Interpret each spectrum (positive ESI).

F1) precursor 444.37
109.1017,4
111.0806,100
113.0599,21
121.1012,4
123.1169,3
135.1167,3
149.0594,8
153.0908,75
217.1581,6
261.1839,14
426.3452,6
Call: Low-mass fragments fit 113.0599 C6H9O2+, 111.0806 C7H11O+. RT 429 s.

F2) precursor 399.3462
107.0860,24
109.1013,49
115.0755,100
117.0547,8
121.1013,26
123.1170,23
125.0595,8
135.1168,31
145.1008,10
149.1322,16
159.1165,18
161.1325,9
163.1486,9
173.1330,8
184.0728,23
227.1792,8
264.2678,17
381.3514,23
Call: Low-mass fragments fit 173.1330 C13H17+, 163.1486 C12H19+, 161.1325 C12H17+, 159.1165 C12H15+, 149.1322 C11H17+, 145.1008 C11H13+, 135.1168 C10H15+, 125.0595 C7H9O2+, 123.1170 C9H15+, 117.0547 C5H9O3+, 115.0755 C6H11O2+, 109.1013 C8H13+, 107.0860 C8H11+. RT 430 s.

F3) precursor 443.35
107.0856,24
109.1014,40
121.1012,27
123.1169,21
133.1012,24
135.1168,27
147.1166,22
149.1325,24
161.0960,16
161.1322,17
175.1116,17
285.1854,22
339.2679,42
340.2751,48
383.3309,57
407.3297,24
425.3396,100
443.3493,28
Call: Low-mass fragments fit 161.1322 C12H17+, 149.1325 C11H17+, 147.1166 C11H15+, 135.1168 C10H15+, 133.1012 C10H13+, 123.1169 C9H15+, 109.1014 C8H13+, 107.0856 C8H11+. RT 430 s.

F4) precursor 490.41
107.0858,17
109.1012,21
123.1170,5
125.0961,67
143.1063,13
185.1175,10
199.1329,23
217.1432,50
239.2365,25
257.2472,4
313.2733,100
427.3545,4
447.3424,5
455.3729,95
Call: Low-mass fragments fit 143.1063 C8H15O2+, 125.0961 C8H13O+, 109.1012 C8H13+, 107.0858 C8H11+. RT 431 s.

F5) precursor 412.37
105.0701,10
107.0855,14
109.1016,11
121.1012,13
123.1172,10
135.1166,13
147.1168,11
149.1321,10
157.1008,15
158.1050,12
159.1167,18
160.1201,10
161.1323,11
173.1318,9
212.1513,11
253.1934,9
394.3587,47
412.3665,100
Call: Low-mass fragments fit 173.1318 C13H17+, 161.1323 C12H17+, 159.1167 C12H15+, 157.1008 C12H13+, 149.1321 C11H17+, 147.1168 C11H15+, 135.1166 C10H15+, 123.1172 C9H15+, 109.1016 C8H13+, 107.0855 C8H11+, 105.0701 C8H9+. RT 431 s.

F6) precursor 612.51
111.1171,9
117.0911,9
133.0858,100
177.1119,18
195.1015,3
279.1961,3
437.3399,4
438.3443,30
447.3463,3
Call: Low-mass fragments fit 133.0858 C6H13O3+, 117.0911 C6H13O2+, 111.1171 C8H15+. RT 431 s.

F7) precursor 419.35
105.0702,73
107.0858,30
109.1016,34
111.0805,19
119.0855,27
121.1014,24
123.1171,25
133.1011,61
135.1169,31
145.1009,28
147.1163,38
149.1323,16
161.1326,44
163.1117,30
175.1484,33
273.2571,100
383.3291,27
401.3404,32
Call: Low-mass fragments fit 163.1117 C11H15O+, 161.1326 C12H17+, 149.1323 C11H17+, 147.1163 C11H15+, 145.1009 C11H13+, 135.1169 C10H15+, 133.1011 C10H13+, 123.1171 C9H15+, 119.0855 C9H11+, 111.0805 C7H11O+, 109.1016 C8H13+, 107.0858 C8H11+, 105.0702 C8H9+. RT 432 s.

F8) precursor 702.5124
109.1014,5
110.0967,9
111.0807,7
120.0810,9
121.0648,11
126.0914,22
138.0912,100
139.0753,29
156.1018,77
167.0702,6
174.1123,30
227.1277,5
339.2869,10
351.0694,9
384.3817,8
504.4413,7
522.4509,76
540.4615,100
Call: Low-mass fragments fit 174.1123 C8H16NO3+, 156.1018 C8H14NO2+, 139.0753 C8H11O2+, 138.0912 C8H12NO+, 126.0914 C7H12NO+, 121.0648 C8H9O+, 120.0810 C8H10N+, 111.0807 C7H11O+, 110.0967 C7H12N+. RT 433 s.

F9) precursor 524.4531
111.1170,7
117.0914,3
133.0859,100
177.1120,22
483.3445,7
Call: Low-mass fragments fit 133.0859 C6H13O3+, 111.1170 C8H15+. RT 433 s.

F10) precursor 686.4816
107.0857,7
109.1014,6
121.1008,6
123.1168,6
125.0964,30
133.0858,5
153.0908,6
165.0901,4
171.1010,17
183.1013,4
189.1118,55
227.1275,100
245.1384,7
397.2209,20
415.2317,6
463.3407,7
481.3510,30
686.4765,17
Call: Low-mass fragments fit 125.0964 C8H13O+, 123.1168 C9H15+, 109.1014 C8H13+, 107.0857 C8H11+. RT 433 s.

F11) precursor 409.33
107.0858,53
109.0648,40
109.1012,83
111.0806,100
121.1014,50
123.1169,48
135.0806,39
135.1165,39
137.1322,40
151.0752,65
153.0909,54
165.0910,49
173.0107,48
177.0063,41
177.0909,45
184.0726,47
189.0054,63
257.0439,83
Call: Low-mass fragments fit 137.1322 C10H17+, 135.1165 C10H15+, 135.0806 C9H11O+, 123.1169 C9H15+, 111.0806 C7H11O+, 109.1012 C8H13+, 109.0648 C7H9O+, 107.0858 C8H11+. RT 433 s.

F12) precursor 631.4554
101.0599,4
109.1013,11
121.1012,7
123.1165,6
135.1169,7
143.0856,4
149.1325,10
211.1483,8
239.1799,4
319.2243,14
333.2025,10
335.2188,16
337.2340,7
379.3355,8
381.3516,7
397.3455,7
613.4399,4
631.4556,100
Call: Low-mass fragments fit 149.1325 C11H17+, 143.0856 C11H11+, 135.1169 C10H15+, 123.1165 C9H15+, 109.1013 C8H13+, 101.0599 C5H9O2+. RT 434 s.

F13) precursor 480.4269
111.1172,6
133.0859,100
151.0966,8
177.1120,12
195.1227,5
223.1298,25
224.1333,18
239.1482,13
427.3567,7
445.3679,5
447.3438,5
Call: Low-mass fragments fit 151.0966 C6H15O4+, 133.0859 C6H13O3+, 111.1172 C8H15+. RT 435 s.

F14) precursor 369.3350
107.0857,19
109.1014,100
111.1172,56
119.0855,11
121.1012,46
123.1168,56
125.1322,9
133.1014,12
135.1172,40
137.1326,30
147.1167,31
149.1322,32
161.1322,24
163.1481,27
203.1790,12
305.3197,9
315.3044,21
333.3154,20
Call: Low-mass fragments fit 163.1481 C12H19+, 161.1322 C12H17+, 149.1322 C11H17+, 147.1167 C11H15+, 137.1326 C10H17+, 135.1172 C10H15+, 133.1014 C10H13+, 125.1322 C9H17+, 123.1168 C9H15+, 119.0855 C9H11+, 111.1172 C8H15+, 109.1014 C8H13+, 107.0857 C8H11+. RT 435 s.

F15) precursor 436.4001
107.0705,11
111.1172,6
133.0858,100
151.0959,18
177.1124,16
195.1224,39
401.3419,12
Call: Low-mass fragments fit 133.0858 C6H13O3+, 111.1172 C8H15+, 107.0705 C4H11O3+. RT 435 s.

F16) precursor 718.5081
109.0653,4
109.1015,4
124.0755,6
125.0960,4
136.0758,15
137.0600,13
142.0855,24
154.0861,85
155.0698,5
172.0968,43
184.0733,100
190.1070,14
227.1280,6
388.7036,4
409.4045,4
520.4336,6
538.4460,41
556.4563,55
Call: Low-mass fragments fit 172.0968 C8H14NO3+, 154.0861 C8H12NO2+, 137.0600 C8H9O2+, 136.0758 C8H10NO+, 124.0755 C7H10NO+. RT 435 s.

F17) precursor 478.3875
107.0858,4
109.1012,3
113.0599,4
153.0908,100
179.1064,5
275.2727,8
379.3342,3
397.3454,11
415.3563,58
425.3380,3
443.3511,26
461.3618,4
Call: No confident match or formula. RT 438 s.

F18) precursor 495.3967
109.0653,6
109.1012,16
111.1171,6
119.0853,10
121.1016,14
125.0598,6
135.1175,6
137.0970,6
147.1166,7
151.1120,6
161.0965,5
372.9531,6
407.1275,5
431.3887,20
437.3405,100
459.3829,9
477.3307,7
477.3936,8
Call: Low-mass fragments fit 151.1120 C10H15O+, 147.1166 C11H15+, 125.0598 C7H9O2+, 119.0853 C9H11+, 111.1171 C8H15+, 109.1012 C8H13+, 109.0653 C7H9O+. RT 438 s.

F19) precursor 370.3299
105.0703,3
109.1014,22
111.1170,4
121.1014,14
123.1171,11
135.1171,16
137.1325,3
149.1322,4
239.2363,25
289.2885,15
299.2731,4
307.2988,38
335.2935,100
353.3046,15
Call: Low-mass fragments fit 135.1171 C10H15+, 123.1171 C9H15+, 109.1014 C8H13+. RT 439 s.

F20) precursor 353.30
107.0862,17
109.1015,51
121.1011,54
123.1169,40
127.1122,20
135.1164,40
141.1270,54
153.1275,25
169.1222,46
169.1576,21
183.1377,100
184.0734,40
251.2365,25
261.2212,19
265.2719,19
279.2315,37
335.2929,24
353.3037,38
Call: Low-mass fragments fit 153.1275 C10H17O+, 141.1270 C9H17O+, 135.1164 C10H15+, 127.1122 C8H15O+, 123.1169 C9H15+, 109.1015 C8H13+. RT 439 s.

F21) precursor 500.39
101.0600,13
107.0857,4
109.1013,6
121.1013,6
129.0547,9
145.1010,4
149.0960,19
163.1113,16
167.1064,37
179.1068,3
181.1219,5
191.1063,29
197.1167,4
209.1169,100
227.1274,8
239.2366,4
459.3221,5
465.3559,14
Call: Low-mass fragments fit 163.1113 C11H15O+, 149.0960 C10H13O+, 129.0547 C6H9O3+, 109.1013 C8H13+, 101.0600 C5H9O2+. RT 441 s.

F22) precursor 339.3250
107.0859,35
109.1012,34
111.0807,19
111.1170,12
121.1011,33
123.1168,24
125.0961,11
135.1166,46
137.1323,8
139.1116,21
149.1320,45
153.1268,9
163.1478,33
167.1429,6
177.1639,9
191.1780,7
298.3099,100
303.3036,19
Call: Low-mass fragments fit 167.1429 C11H19O+, 139.1116 C9H15O+, 137.1323 C10H17+, 135.1166 C10H15+, 125.0961 C8H13O+, 123.1168 C9H15+, 111.1170 C8H15+, 111.0807 C7H11O+, 109.1012 C8H13+, 107.0859 C8H11+. RT 441 s.

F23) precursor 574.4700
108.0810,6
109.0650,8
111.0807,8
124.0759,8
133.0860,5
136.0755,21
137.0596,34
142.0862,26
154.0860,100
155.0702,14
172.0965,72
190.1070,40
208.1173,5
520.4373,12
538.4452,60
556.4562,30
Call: Low-mass fragments fit 172.0965 C8H14NO3+, 155.0702 C8H11O3+, 154.0860 C8H12NO2+, 142.0862 C7H12NO2+, 136.0755 C8H10NO+, 133.0860 C6H13O3+, 124.0759 C7H10NO+, 111.0807 C7H11O+, 109.0650 C7H9O+, 108.0810 C7H10N+. RT 441 s.

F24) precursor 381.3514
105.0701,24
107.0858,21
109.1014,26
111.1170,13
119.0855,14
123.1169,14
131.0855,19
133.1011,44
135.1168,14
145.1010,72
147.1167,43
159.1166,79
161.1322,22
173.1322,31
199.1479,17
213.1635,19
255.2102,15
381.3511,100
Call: Low-mass fragments fit 173.1322 C13H17+, 161.1322 C12H17+, 159.1166 C12H15+, 147.1167 C11H15+, 145.1010 C11H13+, 135.1168 C10H15+, 133.1011 C10H13+, 131.0855 C10H11+, 123.1169 C9H15+, 119.0855 C9H11+, 111.1170 C8H15+, 109.1014 C8H13+, 107.0858 C8H11+, 105.0701 C8H9+. RT 442 s.

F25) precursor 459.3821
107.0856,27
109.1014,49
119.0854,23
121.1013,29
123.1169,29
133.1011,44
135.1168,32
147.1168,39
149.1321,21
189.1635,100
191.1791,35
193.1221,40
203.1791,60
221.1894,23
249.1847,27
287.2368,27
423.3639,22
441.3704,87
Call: Low-mass fragments fit 149.1321 C11H17+, 147.1168 C11H15+, 135.1168 C10H15+, 133.1011 C10H13+, 123.1169 C9H15+, 119.0854 C9H11+, 109.1014 C8H13+, 107.0856 C8H11+. RT 442 s.

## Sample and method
Listed for the study as a whole: Homo sapiens, Felis catus
Mass spectrometer: qExactive
Sample: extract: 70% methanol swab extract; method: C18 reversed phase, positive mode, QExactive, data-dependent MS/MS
Data set: Fermentation Festival Samples GNPS
Keywords: Fermentation
MassIVE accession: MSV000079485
